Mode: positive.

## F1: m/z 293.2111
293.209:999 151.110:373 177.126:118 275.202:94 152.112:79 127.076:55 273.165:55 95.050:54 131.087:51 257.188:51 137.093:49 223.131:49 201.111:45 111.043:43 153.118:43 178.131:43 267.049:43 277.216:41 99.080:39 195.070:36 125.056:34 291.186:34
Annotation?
Ion formula probably C18H29O3+. Retention 337 s.
Fragment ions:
95.050 C6H7O+ loss of C12H22O2
99.080 C6H11O+ loss of C12H18O2
111.043 C6H7O2+ loss of C12H22O
127.076 C7H11O2+ loss of C11H18O
137.093 C9H13O+ loss of C9H16O2
151.110 C10H15O+ loss of C8H14O2
177.126 C12H17O+ loss of C6H12O2
223.131 C13H19O3+ loss of C5H10
257.188 C18H25O+ loss of 2 H2O
275.202 C18H27O2+ loss of H2O
293.209 C18H29O3+ precursor
Chance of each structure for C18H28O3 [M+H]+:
Mueggelone, CCC=CCC1OC1C=CC1CCCCCCCC(=O)O1 (18%)
other (82%)

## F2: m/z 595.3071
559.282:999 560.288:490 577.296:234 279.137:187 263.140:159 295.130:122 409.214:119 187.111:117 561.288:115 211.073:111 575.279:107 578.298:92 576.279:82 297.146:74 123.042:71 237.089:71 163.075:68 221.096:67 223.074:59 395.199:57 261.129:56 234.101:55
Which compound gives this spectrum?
Likely formula C38H42O6 ([M+H]+, ion C38H43O6+). Retention 339 s.
Fragment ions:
123.042 C7H7O2+
163.075 C10H11O2+
187.111 C13H15O+
211.073 C14H11O2+
221.096 C16H13O+
223.074 C15H11O2+
237.089 C16H13O2+
261.129 C19H17O+
263.140 C19H19O+
279.137 C19H19O2+
295.130 C19H19O3+
297.146 C19H21O3+
395.199 C28H27O2+
409.214 C29H29O2+ loss of C9H14O4
559.282 C38H39O4+ loss of 2 H2O
577.296 C38H41O5+ loss of H2O

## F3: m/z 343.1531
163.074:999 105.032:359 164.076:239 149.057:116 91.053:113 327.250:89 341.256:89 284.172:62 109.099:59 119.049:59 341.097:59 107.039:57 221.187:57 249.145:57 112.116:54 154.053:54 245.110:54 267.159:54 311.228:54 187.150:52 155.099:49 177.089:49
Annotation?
[M+H]+ of C20H22O5; best candidate, uncertain: Di(propylene glycol) dibenzoate, CC(COCC(C)OC(=O)c1ccccc1)OC(=O)c1ccccc1. Retention 342 s.
Fragment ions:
91.053 C7H7+
105.032 C7H5O+
109.099 C8H13+
119.049 C8H7O+
149.057 C9H9O2+ loss of C11H14O3
163.074 C10H11O2+ loss of C10H12O3
177.089 C11H13O2+ loss of C9H10O3
Chance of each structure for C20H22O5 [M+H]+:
Di(propylene glycol) dibenzoate, CC(COCC(C)OC(=O)c1ccccc1)OC(=O)c1ccccc1 (52%)
2-(2-benzoyloxypropoxy)propyl benzoate, CC(COC(=O)c1ccccc1)OCC(C)OC(=O)c1ccccc1 (7%)
3-(3-benzoyloxypropoxy)propyl benzoate, O=C(OCCCOCCCOC(=O)c1ccccc1)c1ccccc1 (6%)
other (35%)

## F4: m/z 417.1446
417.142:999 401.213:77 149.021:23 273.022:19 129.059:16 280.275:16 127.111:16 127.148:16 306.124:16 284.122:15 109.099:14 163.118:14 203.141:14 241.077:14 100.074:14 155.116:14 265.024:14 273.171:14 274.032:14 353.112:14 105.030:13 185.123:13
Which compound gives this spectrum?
Ion formula probably C20H27NaO6P+. Another ion of the same compound would help confirm this. Retention 352 s.

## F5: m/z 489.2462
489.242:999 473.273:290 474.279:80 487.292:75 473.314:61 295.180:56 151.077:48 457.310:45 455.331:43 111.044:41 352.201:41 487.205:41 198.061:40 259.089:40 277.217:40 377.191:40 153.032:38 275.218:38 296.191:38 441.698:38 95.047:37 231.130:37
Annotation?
Ion formula probably C25H38NaO8+. The call may need more than this one scan. Retention 358 s.

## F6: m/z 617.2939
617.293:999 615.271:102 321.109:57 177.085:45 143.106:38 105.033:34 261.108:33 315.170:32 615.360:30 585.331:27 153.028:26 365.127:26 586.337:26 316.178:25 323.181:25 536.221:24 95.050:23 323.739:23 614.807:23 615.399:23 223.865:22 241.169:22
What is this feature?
Ion formula probably C31H46NaO11+. Another ion of the same compound would help confirm this. Retention 359 s.

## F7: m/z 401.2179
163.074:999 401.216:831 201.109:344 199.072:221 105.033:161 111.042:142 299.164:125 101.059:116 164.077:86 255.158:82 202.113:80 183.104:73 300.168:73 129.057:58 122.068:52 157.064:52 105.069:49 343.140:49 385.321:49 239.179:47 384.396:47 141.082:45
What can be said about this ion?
[M+H]+ of C20H32O8; best candidate, uncertain: (AA-BD)2 cylic, O=C1CCCCC(=O)OCCCCOC(=O)CCCCC(=O)OCCCCO1. A better scan would help confirm this. Retention 367 s.
Fragment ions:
101.059 C5H9O2+
105.033 C7H5O+
105.069 C8H9+
111.042 C6H7O2+
157.064 C11H9O+
163.074 C10H11O2+
199.072 C13H11O2+
201.109 C10H17O4+
239.179 C18H23+ loss of C2H10O8
255.158 C14H23O4+ loss of C6H10O4
299.164 C19H23O3+ loss of CH10O5
343.140 C16H23O8+ loss of C4H10
401.216 C20H33O8+ precursor
Chance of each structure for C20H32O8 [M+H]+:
(AA-BD)2 cylic, O=C1CCCCC(=O)OCCCCOC(=O)CCCCC(=O)OCCCCO1 (50%)
other (50%)

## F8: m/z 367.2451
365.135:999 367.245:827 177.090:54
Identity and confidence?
The ion is C19H36NaO5+. Another ion of the same compound would help confirm this. Retention 371 s.

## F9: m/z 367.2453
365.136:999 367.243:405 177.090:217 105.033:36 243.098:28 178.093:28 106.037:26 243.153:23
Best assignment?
The ion is C19H36NaO5+. Another ion of the same compound would help confirm this. Much of the strong signal is not assigned to this ion. Retention 372 s.

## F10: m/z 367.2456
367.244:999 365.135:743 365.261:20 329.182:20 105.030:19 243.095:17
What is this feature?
The ion is C19H36NaO5+. Another ion of the same compound would help confirm this. Retention 375 s.

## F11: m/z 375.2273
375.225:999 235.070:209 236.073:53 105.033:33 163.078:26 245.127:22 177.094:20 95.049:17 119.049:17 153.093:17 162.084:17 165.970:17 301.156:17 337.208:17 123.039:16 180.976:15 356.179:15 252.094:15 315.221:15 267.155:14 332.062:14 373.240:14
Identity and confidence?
Ion formula probably C21H31N2O4+. Another ion of the same compound would help confirm this. Retention 375 s.
Fragment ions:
95.049 C6H7O+
105.033 C7H5O+
119.049 C8H7O+
123.039 C2H7N2O4+
235.070 C11H11N2O4+ loss of C10H20
245.127 C14H17N2O2+ loss of C7H14O2
267.155 C15H23O4+ loss of C6H8N2
301.156 C17H21N2O3+ loss of C4H10O
337.208 C18H29N2O4+ loss of C3H2
375.225 C21H31N2O4+ precursor

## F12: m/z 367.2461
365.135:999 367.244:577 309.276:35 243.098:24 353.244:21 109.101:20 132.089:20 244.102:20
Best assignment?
The ion is C19H36NaO5+. Another ion of the same compound would help confirm this. Retention 376 s.

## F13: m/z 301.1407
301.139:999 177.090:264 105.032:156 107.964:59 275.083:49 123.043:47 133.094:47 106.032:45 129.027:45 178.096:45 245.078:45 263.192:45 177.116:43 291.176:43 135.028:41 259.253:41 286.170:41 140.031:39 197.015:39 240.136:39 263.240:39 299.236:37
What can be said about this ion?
Ion formula probably C16H22NaO4+. A better scan would help confirm this. Retention 377 s.

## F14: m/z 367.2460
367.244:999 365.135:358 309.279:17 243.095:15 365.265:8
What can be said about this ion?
The ion is C19H36NaO5+. Another ion of the same compound would help confirm this. Retention 378 s.

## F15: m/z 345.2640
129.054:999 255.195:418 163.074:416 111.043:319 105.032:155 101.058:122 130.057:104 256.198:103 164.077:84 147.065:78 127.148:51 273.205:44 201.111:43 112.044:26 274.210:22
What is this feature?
[M+H]+ of C19H36O5; a weak lead is 1-O-decyl 6-O-(2-methoxyethyl) hexanedioate, CCCCCCCCCCOC(=O)CCCCC(=O)OCCOC or something close to it. Class: Fatty Acyls. Retention 379 s.
Fragment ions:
101.058 C5H9O2+
105.032 C7H5O+
111.043 C6H7O2+
127.148 C9H19+
129.054 C6H9O3+
147.065 C6H11O4+ loss of C13H26O
163.074 C10H11O2+ loss of C9H26O3
201.111 C10H17O4+ loss of C9H20O
255.195 C15H27O3+ loss of C4H10O2
273.205 C15H29O4+ loss of C4H8O

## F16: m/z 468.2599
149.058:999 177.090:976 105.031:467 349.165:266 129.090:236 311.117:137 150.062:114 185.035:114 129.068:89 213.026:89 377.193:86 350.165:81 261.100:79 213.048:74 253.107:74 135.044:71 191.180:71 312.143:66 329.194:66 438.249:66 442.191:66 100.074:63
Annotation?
Likely formula C24H34O8 ([M+NH4]+, ion C24H38NO8+). A better scan would help confirm this. Retention 382 s.
Fragment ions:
105.031 C7H5O+
129.068 C10H9+
129.090 C7H13O2+
135.044 C8H7O2+
149.058 C9H9O2+
177.090 C11H13O2+
191.180 C14H23+
253.107 C13H17O5+
312.143 C15H22NO6+ loss of C9H16O2
329.194 C17H29O6+ loss of C7H9NO2
349.165 C19H25O6+ loss of C5H13NO2
377.193 C21H29O6+ loss of C3H9NO2
438.249 C23H36NO7+ loss of CH2O

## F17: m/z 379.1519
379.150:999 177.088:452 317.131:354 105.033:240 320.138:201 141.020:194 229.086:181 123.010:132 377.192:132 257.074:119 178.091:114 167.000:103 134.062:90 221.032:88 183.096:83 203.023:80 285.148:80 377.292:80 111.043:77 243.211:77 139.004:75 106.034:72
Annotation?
The ion is C21H24NaO5+. Another ion of the same compound would help confirm this. Retention 383 s.

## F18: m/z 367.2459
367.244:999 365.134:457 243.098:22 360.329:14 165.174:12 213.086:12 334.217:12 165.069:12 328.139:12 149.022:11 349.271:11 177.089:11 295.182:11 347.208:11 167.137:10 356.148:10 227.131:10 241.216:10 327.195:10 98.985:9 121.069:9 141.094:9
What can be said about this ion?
The ion is C19H36NaO5+. Another ion of the same compound would help confirm this. Retention 385 s.

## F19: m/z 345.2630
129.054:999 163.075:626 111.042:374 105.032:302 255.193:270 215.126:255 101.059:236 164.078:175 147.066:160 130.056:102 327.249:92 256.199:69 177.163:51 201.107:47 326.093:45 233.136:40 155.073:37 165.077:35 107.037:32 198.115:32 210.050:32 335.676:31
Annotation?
[M+H]+ of C19H36O5; a weak lead is 1-O-decyl 6-O-(2-methoxyethyl) hexanedioate, CCCCCCCCCCOC(=O)CCCCC(=O)OCCOC or something close to it. Class: Fatty Acyls. Retention 385 s.
Fragment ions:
101.059 C5H9O2+
105.032 C7H5O+
111.042 C6H7O2+
129.054 C6H9O3+
147.066 C6H11O4+ loss of C13H26O
163.075 C10H11O2+ loss of C9H26O3
177.163 C13H21+ loss of C6H16O5
215.126 C11H19O4+ loss of C8H18O
255.193 C15H27O3+ loss of C4H10O2
327.249 C19H35O4+ loss of H2O

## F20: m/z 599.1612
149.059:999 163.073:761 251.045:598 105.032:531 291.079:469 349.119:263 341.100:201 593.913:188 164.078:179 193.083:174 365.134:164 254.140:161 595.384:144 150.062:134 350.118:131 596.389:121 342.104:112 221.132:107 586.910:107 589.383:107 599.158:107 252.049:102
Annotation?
Likely formula C30H32O9P2 ([M+H]+, ion C30H33O9P2+). A better scan would help confirm this. Retention 388 s.
Fragment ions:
105.032 C7H5O+
149.059 C9H9O2+
163.073 C10H11O2+
193.083 C11H13O3+
221.132 C17H17+
599.158 C30H33O9P2+ precursor
Chance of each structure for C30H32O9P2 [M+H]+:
CC(COP(=O)(Oc1ccccc1)Oc1ccccc1)OC(C)COP(=O)(Oc1ccccc1)Oc1ccccc1 (13%)
O=P(OCCCOCCCOP(=O)(Oc1ccccc1)Oc1ccccc1)(Oc1ccccc1)Oc1ccccc1 (in silico) (6%)
CC(COCC(C)OP(=O)(Oc1ccccc1)Oc1ccccc1)OP(=O)(Oc1ccccc1)Oc1ccccc1 (in silico) (3%)
other (78%)

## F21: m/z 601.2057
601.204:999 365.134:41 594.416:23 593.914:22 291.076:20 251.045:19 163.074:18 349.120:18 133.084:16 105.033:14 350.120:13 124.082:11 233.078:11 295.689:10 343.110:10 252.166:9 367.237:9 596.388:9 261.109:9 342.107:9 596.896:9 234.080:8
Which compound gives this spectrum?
Likely formula C32H34O10 ([M+Na]+, ion C32H34NaO10+). Another ion of the same compound would help confirm this. Retention 388 s.
Fragment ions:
105.033 C7H5O+
133.084 C6H13O3+
601.204 C32H34NaO10+ precursor

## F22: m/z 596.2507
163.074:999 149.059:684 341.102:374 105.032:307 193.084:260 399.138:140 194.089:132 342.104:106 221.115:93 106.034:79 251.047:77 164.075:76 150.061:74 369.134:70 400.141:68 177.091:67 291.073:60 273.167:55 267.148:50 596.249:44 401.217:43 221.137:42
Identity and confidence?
Likely formula C32H34O10 ([M+NH4]+, ion C32H38NO10+). Retention 388 s.
Fragment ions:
105.032 C7H5O+
149.059 C9H9O2+
163.074 C10H11O2+
177.091 C11H13O2+
193.084 C11H13O3+
221.115 C13H17O3+
221.137 C10H21O5+
273.167 C14H25O5+
341.102 C19H17O6+
399.138 C22H23O7+ loss of C10H15NO3
596.249 C32H38NO10+ precursor

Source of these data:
Organism or sample type: Homo sapiens
MS platform: maXis
Material: skin swab
Data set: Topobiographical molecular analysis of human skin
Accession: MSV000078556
